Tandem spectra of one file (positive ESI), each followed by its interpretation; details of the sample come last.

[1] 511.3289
(67.055 : 51) (C5H7+)
(81.034 : 53) (C5H5O+)
(81.071 : 95) (C6H9+)
(83.050 : 31)
(95.050 : 63) (C6H7O+)
(95.086 : 92) (C7H11+)
(97.065 : 33)
(105.069 : 41) (C8H9+)
(118.020 : 32)
(121.101 : 90) (C9H13+)
(122.978 : 32)
(131.086 : 34)
(133.101 : 45) (C10H13+)
(135.117 : 52) (C10H15+)
(139.039 : 367) (C7H7O3+)
(145.102 : 42) (C11H13+)
(147.116 : 38)
(149.132 : 43) (C11H17+)
(153.055 : 49) (C8H9O3+)
(157.101 : 52) (C12H13+)
(158.951 : 36)
(159.116 : 39)
(165.055 : 110) (C9H9O3+)
(167.034 : 33)
(175.147 : 41) (C13H19+)
(185.133 : 36)
(191.071 : 62) (C11H11O3+)
(193.050 : 39)
(201.164 : 36)
(217.086 : 51) (C13H13O3+)
(331.806 : 35)
(337.033 : 173)
(421.274 : 445) (C28H37O3+ (H10O5 lost))
(439.284 : 999) (C28H39O4+ (H8O4 lost))
(457.295 : 578) (C28H41O5+ (3 H2O lost))
(475.309 : 189)
Assignment: Best ion formula, uncertain: C28H47O8+. Confidence 0.64. Elutes at 6.5 min.

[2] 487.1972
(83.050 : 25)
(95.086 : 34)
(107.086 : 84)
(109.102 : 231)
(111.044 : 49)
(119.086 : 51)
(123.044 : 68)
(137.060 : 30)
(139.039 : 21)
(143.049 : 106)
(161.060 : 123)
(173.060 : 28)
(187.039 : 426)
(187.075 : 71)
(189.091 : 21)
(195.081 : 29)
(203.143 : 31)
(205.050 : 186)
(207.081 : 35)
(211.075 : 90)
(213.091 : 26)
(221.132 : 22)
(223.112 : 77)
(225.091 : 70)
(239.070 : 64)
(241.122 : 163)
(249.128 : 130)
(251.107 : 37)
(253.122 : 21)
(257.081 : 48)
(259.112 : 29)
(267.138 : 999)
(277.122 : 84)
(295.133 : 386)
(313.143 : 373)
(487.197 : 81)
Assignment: Candidate ion formulas, none certain: C26H31O9+ (100% of fragment height); C27H35O4S2+ (100% of fragment height). If C26H31O9+: assigned ions: 313.143 C19H21O4+, 295.133 C19H19O3+, 277.122 C19H17O2+, 267.138 C18H19O2+, 257.081 C15H13O4+, 249.128 C18H17O+, 241.122 C16H17O2+, 239.070 C15H11O3+, 225.091 C15H13O2+, 223.112 C16H15O+, 211.075 C14H11O2+, 205.050 C11H9O4+, 187.075 C12H11O2+, 187.039 C11H7O3+, 161.060 C10H9O2+, 143.049 C10H7O+, 123.044 C7H7O2+, 119.086 C9H11+, 111.044 C6H7O2+, 109.102 C8H13+, 107.086 C8H11+. Elutes at 6.5 min.

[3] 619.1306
(81.034 : 18)
(97.029 : 251) (C5H5O2+)
(109.029 : 170) (C6H5O2+)
(125.023 : 10)
(127.039 : 320) (C6H7O3+)
(135.044 : 10)
(145.029 : 14)
(163.039 : 999) (C9H7O3+)
(181.050 : 21)
(191.034 : 22)
(201.055 : 23)
(209.044 : 779) (C10H9O5+)
(213.039 : 37)
(227.070 : 30)
(229.049 : 14)
(243.065 : 16)
(245.081 : 11)
(247.060 : 57) (C13H11O5+)
(253.050 : 10)
(271.060 : 46) (C15H11O5+)
(289.070 : 24)
(393.081 : 17)
(439.088 : 20)
(619.127 : 18) (C28H27O16+ precursor)
Assignment: Best ion formula, uncertain: C28H27O16+. Confidence 0.89. Elutes at 6.6 min.

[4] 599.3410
(54.034 : 19)
(70.984 : 22)
(107.036 : 21)
(110.957 : 21)
(163.038 : 45) (C9H7O3+)
(228.756 : 22)
(233.185 : 22)
(245.063 : 23) (C8H14NaO7+)
(271.042 : 28) (C9H12NaO8+)
(289.053 : 83) (C9H14NaO9+)
(295.356 : 26)
(311.959 : 25)
(333.275 : 35)
(351.286 : 132) (C20H40NaO3+)
(385.082 : 28)
(513.340 : 45) (C26H50NaO8+ (C3H2O3 lost))
(537.339 : 111) (C28H50NaO8+ (CH2O3 lost))
(551.952 : 27)
(555.352 : 313) (C28H52NaO9+ (CO2 lost))
(563.320 : 216)
(581.330 : 380) (C29H50NaO10+ (H2O lost))
(599.340 : 999) (C29H52NaO11+ precursor)
Assignment: Best ion formula, uncertain: C29H52NaO11+. This ion alone may not settle the call. Confidence 0.60. Elutes at 6.6 min.

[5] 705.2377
(71.994 : 62)
(75.083 : 60)
(83.050 : 76) (C5H7O+)
(91.055 : 273) (C7H7+)
(163.039 : 165) (C9H7O3+)
(307.735 : 60)
(419.130 : 85) (C19H24NaO9+)
(457.183 : 197) (C23H30NaO8+)
(461.142 : 182) (C21H26NaO10+)
(483.670 : 66)
(561.194 : 210) (C26H34NaO12+)
(605.179 : 107)
(661.247 : 680) (C31H42NaO14+ (CO2 lost))
(705.233 : 999) (C32H42NaO16+ precursor)
Assignment: Likely formula C32H42O16 ([M+Na]+, ion C32H42NaO16+). Confidence 0.76. Elutes at 6.7 min.

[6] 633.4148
(81.070 : 330) (C6H9+)
(95.086 : 357) (C7H11+)
(97.065 : 148) (C6H9O+)
(105.070 : 303) (C8H9+)
(107.086 : 203) (C8H11+)
(109.102 : 519) (C8H13+)
(119.086 : 233) (C9H11+)
(121.101 : 210) (C9H13+)
(123.117 : 186) (C9H15+)
(125.060 : 407) (C7H9O2+)
(125.096 : 139) (C8H13O+)
(131.086 : 480) (C10H11+)
(133.101 : 235) (C10H13+)
(135.117 : 145) (C10H15+)
(143.086 : 158) (C11H11+)
(145.101 : 781) (C11H13+)
(147.117 : 319) (C11H15+)
(149.133 : 138) (C11H17+)
(157.101 : 295) (C12H13+)
(159.117 : 305) (C12H15+)
(161.133 : 181) (C12H17+)
(171.116 : 193) (C13H15+)
(173.132 : 330) (C13H17+)
(175.112 : 302) (C12H15O+)
(175.148 : 176) (C13H19+)
(183.117 : 200) (C14H15+)
(187.148 : 163) (C14H19+)
(197.132 : 332) (C15H17+)
(219.137 : 180) (C14H19O2+)
(227.180 : 175) (C17H23+)
(253.195 : 957) (C19H25+)
(271.206 : 468) (C19H27O+)
(281.190 : 360) (C20H25O+)
(299.201 : 999) (C20H27O2+)
(317.211 : 453) (C20H29O3+)
(633.418 : 268) (C40H57O6+ precursor)
Assignment: Best ion formula, uncertain: C40H57O6+. Confidence 0.63. Elutes at 6.7 min.

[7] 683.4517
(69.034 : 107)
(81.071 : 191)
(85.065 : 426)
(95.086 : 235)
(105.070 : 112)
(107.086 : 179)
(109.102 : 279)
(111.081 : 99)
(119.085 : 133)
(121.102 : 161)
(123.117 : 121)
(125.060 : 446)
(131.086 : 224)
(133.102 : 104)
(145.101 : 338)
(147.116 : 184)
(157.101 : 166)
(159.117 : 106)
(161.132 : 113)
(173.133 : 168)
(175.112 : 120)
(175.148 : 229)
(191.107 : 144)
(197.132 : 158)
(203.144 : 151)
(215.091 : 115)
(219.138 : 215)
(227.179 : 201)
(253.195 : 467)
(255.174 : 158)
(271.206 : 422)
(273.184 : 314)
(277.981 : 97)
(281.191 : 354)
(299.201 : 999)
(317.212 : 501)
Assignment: Candidate ion formulas, none certain: C41H63O8+ (100% of fragment height). Top candidate: [M+H]+ of C41H62O8. If C41H63O8+: assigned ions: 317.212 C20H29O3+, 299.201 C20H27O2+, 281.191 C20H25O+, 273.184 C18H25O2+, 271.206 C19H27O+, 255.174 C18H23O+, 253.195 C19H25+, 227.179 C17H23+, 219.138 C14H19O2+, 215.091 C10H15O5+, 203.144 C14H19O+, 197.132 C15H17+, 191.107 C12H15O2+, 175.148 C13H19+, 175.112 C12H15O+, 173.133 C13H17+, 161.132 C12H17+, 159.117 C12H15+, 157.101 C12H13+, 147.116 C11H15+, 145.101 C11H13+, 133.102 C10H13+, 131.086 C10H11+, 125.060 C7H9O2+, 123.117 C9H15+, 121.102 C9H13+, 119.085 C9H11+, 111.081 C7H11O+, 109.102 C8H13+, 107.086 C8H11+, 105.070 C8H9+, 95.086 C7H11+, 85.065 C5H9O+, 81.071 C6H9+, 69.034 C4H5O+. Elutes at 6.7 min.

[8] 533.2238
(69.034 : 394) (C4H5O+)
(81.034 : 30)
(83.050 : 274) (C5H7O+)
(85.029 : 73) (C4H5O2+)
(87.045 : 66) (C4H7O2+)
(95.050 : 74) (C6H7O+)
(97.029 : 36)
(99.045 : 40) (C5H7O2+)
(111.044 : 647) (C6H7O2+)
(113.060 : 90) (C6H9O2+)
(125.060 : 80) (C7H9O2+)
(129.046 : 29)
(129.055 : 92) (C6H9O3+)
(135.045 : 31)
(137.060 : 37)
(151.075 : 30)
(153.055 : 533) (C8H9O3+)
(155.071 : 30)
(157.049 : 220) (C7H9O4+)
(163.040 : 43) (C9H7O3+)
(165.089 : 35)
(175.061 : 32)
(179.070 : 78) (C10H11O3+)
(184.073 : 37)
(185.081 : 34)
(195.066 : 38)
(197.081 : 122) (C10H13O4+)
(221.082 : 38)
(239.091 : 130) (C12H15O5+)
(239.129 : 29)
(257.102 : 36)
(285.223 : 29)
(325.129 : 40) (C16H21O7+)
(343.139 : 999) (C16H23O8+)
(413.932 : 38)
(433.356 : 35)
Assignment: Best ion formula, uncertain: C24H37O13+. Confidence 0.58. Elutes at 6.7 min.

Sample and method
Organism: Euthamia graminifolia
MS platform: Orbitrap Fusion
Setting: botanical garden, adult live plants
Material: flower
Title: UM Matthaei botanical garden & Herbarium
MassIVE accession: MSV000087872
